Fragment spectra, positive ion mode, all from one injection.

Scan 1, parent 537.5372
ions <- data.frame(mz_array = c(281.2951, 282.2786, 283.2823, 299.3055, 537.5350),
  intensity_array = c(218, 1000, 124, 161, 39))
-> [M+H]+ of C34H68N2O2; a weak lead is N-[2-(hexadecanoylamino)ethyl]hexadecanamide, CCCCCCCCCCCCCCCC(=O)NCCNC(=O)CCCCCCCCCCCCCCC or something close to it. Confidence 0.68. It comes off at 11.5 min.
Peaks:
281.2951 = C18H37N2+
282.2786 = C18H36NO+
299.3055 = C18H39N2O+
537.5350 = precursor
Chance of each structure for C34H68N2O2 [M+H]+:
N-[2-(hexadecanoylamino)ethyl]hexadecanamide, CCCCCCCCCCCCCCCC(=O)NCCNC(=O)CCCCCCCCCCCCCCC: 0.68
not listed: 0.32

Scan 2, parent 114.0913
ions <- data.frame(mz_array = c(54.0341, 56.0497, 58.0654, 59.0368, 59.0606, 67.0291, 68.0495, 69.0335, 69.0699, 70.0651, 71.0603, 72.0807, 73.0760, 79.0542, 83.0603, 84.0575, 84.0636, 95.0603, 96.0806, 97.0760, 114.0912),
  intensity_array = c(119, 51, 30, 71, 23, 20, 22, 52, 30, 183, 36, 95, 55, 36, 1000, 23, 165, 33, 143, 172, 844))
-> C6H12NO+; most likely C6H11NO as [M+H]+. No structure assigned. It comes off at 11.3 min.

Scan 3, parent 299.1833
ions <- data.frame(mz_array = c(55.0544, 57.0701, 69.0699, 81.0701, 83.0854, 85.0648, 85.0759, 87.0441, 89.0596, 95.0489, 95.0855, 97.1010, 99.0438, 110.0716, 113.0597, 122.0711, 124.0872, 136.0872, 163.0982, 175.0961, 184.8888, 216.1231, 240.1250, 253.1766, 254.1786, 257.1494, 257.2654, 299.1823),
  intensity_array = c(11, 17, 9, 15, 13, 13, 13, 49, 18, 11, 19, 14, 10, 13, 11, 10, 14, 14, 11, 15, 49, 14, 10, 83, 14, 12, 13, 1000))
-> Small ions: 136.0872 C7H10N3+, 124.0872 C6H10N3+, 122.0711 C6H8N3+, 110.0716 C5H8N3+, 99.0438 C5H7O2+, 97.1010 C7H13+, 95.0855 C7H11+, 95.0489 C6H7O+, 89.0596 C4H9O2+, 87.0441 C4H7O2+, 85.0759 C4H9N2+, 85.0648 C5H9O+, 83.0854 C6H11+, 81.0701 C6H9+, 69.0699 C5H9+, 57.0701 C4H9+, 55.0544 C4H7+. Formula: undetermined. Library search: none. It comes off at 11.4 min.

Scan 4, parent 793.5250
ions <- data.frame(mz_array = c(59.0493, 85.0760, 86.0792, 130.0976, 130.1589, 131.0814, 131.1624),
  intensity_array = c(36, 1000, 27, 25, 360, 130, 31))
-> Small ions: 131.0814 C5H11N2O2+, 130.1589 C8H20N+, 85.0760 C4H9N2+. Formula: undetermined. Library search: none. It comes off at 11.3 min.

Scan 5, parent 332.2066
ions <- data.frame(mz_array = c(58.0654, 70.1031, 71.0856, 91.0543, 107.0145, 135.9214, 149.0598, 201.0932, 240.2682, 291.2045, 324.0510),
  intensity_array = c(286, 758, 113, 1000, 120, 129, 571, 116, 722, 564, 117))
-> Best ion formula, uncertain: C16H30NO6+. The call may need more than this one scan. Confidence 0.73. It comes off at 11.4 min.
Peaks:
58.0654 = C3H8N+
71.0856 = C5H11+
91.0543 = C7H7+
149.0598 = C9H9O2+ (loss of C7H21NO4)

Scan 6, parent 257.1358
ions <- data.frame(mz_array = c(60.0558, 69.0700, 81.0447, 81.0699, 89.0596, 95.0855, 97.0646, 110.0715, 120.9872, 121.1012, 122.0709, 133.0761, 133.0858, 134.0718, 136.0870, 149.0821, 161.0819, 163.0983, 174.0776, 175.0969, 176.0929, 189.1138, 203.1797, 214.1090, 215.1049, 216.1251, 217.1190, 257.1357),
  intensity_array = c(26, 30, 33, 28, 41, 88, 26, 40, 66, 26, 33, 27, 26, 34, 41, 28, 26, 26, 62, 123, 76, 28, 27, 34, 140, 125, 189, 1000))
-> Small ions: 161.0819 C8H9N4+, 149.0821 C7H9N4+, 136.0870 C7H10N3+, 133.0858 C6H13O3+, 133.0761 C8H9N2+, 122.0709 C6H8N3+, 121.1012 C9H13+, 110.0715 C5H8N3+, 95.0855 C7H11+, 89.0596 C4H9O2+, 81.0699 C6H9+, 81.0447 C4H5N2+, 69.0700 C5H9+. Formula: undetermined. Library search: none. It comes off at 11.4 min.

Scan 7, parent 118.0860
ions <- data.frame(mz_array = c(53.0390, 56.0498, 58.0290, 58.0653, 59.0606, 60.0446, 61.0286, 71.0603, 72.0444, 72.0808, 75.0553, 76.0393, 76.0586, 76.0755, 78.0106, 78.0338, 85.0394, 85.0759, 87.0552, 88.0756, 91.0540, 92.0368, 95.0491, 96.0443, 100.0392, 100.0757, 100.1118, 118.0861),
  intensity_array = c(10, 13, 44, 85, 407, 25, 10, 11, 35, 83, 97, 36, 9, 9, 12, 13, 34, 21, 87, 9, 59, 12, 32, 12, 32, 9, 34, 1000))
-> The ion is C5H12NO2+. It comes off at 11.3 min.

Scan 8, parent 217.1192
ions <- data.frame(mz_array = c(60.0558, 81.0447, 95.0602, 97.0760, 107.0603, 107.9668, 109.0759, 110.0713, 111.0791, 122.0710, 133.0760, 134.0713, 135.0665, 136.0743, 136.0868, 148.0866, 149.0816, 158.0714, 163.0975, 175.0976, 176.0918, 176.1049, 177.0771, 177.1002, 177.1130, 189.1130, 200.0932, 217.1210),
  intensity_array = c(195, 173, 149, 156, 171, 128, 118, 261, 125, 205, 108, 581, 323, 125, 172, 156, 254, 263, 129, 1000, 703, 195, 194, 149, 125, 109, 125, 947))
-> Best ion formula, uncertain: C10H13N6+. Confidence 0.74. It comes off at 11.6 min.
Peaks:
81.0447 = C4H5N2+ (loss of C6H8N4)
95.0602 = C5H7N2+ (loss of C5H6N4)
97.0760 = C5H9N2+ (loss of C5H4N4)
107.0603 = C6H7N2+ (loss of C4H6N4)
109.0759 = C6H9N2+ (loss of C4H4N4)
110.0713 = C5H8N3+ (loss of C5H5N3)
122.0710 = C6H8N3+ (loss of C4H5N3)
133.0760 = C8H9N2+ (loss of C2H4N4)
134.0713 = C7H8N3+ (loss of C3H5N3)
135.0665 = C6H7N4+ (loss of C4H6N2)
136.0868 = C7H10N3+ (loss of C3H3N3)
148.0866 = C8H10N3+ (loss of C2H3N3)
149.0816 = C7H9N4+ (loss of C3H4N2)
158.0714 = C9H8N3+ (loss of CH5N3)
163.0975 = C8H11N4+ (loss of C2H2N2)
175.0976 = C9H11N4+ (loss of CH2N2)
176.1049 = C9H12N4+•
177.1002 = C8H11N5+•
200.0932 = C10H10N5+ (loss of NH3)
217.1210 = precursor

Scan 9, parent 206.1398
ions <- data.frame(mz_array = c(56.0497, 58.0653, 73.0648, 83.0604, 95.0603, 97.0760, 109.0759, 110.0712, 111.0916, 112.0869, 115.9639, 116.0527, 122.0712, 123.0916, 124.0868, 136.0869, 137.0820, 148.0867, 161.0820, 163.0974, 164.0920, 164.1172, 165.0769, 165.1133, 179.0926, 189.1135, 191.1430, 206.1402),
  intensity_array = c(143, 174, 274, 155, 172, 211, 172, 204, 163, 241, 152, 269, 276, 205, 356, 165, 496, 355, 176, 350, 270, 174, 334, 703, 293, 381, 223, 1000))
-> Best ion formula, uncertain: C10H16N5+. Confidence 0.88. It comes off at 11.3 min.
Peaks:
56.0497 = C3H6N+ (loss of C7H10N4)
58.0653 = C3H8N+ (loss of C7H8N4)
83.0604 = C4H7N2+ (loss of C6H9N3)
95.0603 = C5H7N2+ (loss of C5H9N3)
97.0760 = C5H9N2+ (loss of C5H7N3)
109.0759 = C6H9N2+ (loss of C4H7N3)
110.0712 = C5H8N3+ (loss of C5H8N2)
111.0916 = C6H11N2+ (loss of C4H5N3)
112.0869 = C5H10N3+ (loss of C5H6N2)
122.0712 = C6H8N3+ (loss of C4H8N2)
123.0916 = C7H11N2+ (loss of C3H5N3)
124.0868 = C6H10N3+ (loss of C4H6N2)
136.0869 = C7H10N3+ (loss of C3H6N2)
137.0820 = C6H9N4+ (loss of C4H7N)
148.0867 = C8H10N3+ (loss of C2H6N2)
161.0820 = C8H9N4+ (loss of C2H7N)
163.0974 = C8H11N4+ (loss of C2H5N)
164.0920 = C7H10N5+ (loss of C3H6)
164.1172 = C9H14N3+ (loss of CH2N2)
165.1133 = C8H13N4+ (loss of C2H3N)
189.1135 = C10H13N4+ (loss of NH3)
206.1402 = precursor

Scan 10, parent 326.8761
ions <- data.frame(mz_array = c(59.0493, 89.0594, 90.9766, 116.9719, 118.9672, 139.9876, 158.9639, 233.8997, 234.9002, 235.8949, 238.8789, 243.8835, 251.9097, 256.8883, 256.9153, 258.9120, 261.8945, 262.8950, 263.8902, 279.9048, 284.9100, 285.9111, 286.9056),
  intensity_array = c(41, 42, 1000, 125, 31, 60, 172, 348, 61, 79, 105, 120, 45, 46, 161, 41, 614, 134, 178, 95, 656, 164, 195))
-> Likely inorganic or metal-containing ion. Confidence 0.80. It comes off at 11.3 min.

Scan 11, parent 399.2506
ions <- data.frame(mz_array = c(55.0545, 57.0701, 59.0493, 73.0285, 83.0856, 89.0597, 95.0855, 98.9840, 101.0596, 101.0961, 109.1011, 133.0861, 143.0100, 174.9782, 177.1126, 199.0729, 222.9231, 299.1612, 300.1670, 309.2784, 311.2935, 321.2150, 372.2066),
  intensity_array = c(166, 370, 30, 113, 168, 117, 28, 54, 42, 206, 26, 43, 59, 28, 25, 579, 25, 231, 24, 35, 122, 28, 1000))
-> Best structure, with high confidence: Tri(butoxyethyl)phosphate, CCCCOCCOP(=O)(OCCOCCCC)OCCOCCCC (C18H39O7P, [M+H]+). Confidence 0.94. It comes off at 11.3 min.
Peaks:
55.0545 = C4H7+
57.0701 = C4H9+ (piece *CCCC)
73.0285 = C3H5O2+
83.0856 = C6H11+
89.0597 = C4H9O2+
98.9840 = H4O4P+
101.0596 = C5H9O2+
101.0961 = C6H13O+ (piece *CCOCCCC)
133.0861 = C6H13O3+
143.0100 = C2H8O5P+
199.0729 = C6H16O5P+
299.1612 = C12H28O6P+ (piece *OP(=O)(OCCOCCCC)OCCOCCCC)
Chance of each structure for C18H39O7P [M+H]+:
Tri(butoxyethyl)phosphate, CCCCOCCOP(=O)(OCCOCCCC)OCCOCCCC: 0.94
not listed: 0.06

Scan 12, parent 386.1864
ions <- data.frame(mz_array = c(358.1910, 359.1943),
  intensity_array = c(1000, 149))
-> Best ion formula, uncertain: C24H24N3O2+. A better scan would help confirm this. Confidence 0.79. It comes off at 11.4 min.
Peaks:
358.1910 = C23H24N3O+ (loss of CO)

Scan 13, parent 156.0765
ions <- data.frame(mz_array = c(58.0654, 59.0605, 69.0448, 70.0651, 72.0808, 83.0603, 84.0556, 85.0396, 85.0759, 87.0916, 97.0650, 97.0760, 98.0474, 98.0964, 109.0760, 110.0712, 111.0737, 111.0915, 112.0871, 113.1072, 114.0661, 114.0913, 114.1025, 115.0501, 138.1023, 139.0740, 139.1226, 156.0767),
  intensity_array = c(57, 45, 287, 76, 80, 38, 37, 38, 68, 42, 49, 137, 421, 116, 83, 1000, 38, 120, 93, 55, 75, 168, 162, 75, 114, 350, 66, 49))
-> [M+H]+ of C6H9N3O2, probably histidine, NC(Cc1c[nH]cn1)C(=O)O. Confidence 0.76. It comes off at 11.3 min.
Peaks:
58.0654 = C3H8N+ (loss of C3H2N2O2)
59.0605 = C2H7N2+ (loss of C4H3NO2)
69.0448 = C3H5N2+ (loss of C3H5NO2)
70.0651 = C4H8N+ (loss of C2H2N2O2)
72.0808 = C4H10N+ (loss of C2N2O2)
85.0759 = C4H9N2+ (loss of C2HNO2)
97.0760 = C5H9N2+ (loss of CHNO2)
110.0712 = C5H8N3+ histidine immonium
112.0871 = C5H10N3+ (loss of CO2)
114.0661 = C4H8N3O+ (loss of C2H2O)
115.0501 = C4H7N2O2+ (loss of C2H3N)
139.0740 = C6H9N3O+•
156.0767 = precursor
Chance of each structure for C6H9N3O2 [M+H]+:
histidine, NC(Cc1c[nH]cn1)C(=O)O: 0.76
not listed: 0.24

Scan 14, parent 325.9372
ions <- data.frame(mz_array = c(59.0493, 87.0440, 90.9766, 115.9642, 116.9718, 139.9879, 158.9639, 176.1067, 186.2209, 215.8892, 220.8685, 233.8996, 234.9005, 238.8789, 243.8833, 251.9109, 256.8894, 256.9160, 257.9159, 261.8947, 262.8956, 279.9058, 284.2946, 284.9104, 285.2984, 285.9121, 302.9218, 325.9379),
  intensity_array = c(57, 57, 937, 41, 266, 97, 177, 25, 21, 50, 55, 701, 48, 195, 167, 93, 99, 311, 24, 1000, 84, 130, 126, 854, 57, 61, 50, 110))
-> Likely inorganic or metal-containing ion. Confidence 0.80. It comes off at 11.6 min.

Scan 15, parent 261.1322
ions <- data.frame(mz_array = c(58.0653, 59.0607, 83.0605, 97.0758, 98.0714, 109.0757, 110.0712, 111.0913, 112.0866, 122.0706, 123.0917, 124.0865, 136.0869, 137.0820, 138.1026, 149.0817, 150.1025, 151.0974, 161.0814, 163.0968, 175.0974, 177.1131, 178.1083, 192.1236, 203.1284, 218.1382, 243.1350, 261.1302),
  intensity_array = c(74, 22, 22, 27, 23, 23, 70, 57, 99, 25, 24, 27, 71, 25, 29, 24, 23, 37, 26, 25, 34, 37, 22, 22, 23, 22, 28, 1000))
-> Small ions: 163.0968 C7H15O4+, 151.0974 C7H11N4+, 150.1025 C8H12N3+, 149.0817 C7H9N4+, 138.1026 C7H12N3+, 137.0820 C6H9N4+, 136.0869 C7H10N3+, 124.0865 C6H10N3+, 123.0917 C7H11N2+, 112.0866 C5H10N3+, 111.0913 C6H11N2+, 110.0712 C5H8N3+, 109.0757 C6H9N2+, 98.0714 C4H8N3+, 97.0758 C5H9N2+, 83.0605 C4H7N2+, 59.0607 C2H7N2+, 58.0653 C3H8N+. Formula: undetermined. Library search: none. It comes off at 11.4 min.

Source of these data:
Source given for the study: built environment
MS platform: Q Exactive
Extract: 50% ethanol
Method: C18 positive ESI Q Exactive Plus
Setting: research building
Surface location: WomensRestroom_DoorHandle
Material: both metal part and wood surrounding (darkish area) surface swab
Project: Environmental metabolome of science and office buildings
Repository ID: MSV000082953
